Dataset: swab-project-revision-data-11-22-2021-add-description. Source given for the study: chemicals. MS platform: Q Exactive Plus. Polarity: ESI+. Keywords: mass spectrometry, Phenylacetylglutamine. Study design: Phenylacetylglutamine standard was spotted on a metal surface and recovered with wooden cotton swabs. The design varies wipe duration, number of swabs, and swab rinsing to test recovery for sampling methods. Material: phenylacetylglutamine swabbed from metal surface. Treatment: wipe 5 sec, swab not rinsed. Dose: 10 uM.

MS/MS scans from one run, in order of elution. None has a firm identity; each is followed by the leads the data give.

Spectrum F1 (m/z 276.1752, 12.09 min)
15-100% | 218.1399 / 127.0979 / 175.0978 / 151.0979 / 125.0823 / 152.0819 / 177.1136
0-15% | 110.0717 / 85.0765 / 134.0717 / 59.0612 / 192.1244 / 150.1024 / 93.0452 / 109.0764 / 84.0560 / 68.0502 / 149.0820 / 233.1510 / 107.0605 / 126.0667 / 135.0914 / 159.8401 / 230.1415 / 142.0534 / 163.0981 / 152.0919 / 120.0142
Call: Likely inorganic or metal-containing ion. A better scan would help confirm this.

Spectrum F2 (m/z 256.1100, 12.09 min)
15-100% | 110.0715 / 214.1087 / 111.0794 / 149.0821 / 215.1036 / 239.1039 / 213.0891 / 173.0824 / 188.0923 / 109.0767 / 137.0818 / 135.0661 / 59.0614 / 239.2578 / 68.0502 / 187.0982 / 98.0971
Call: Likely inorganic or metal-containing ion. A better scan would help confirm this.

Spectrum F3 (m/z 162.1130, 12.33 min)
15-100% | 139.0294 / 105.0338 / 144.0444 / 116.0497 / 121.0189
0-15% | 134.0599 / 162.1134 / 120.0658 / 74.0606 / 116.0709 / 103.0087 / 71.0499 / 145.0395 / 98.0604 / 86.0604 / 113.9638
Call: Ion formula probably C7H16NO3+. The call may need more than this one scan.
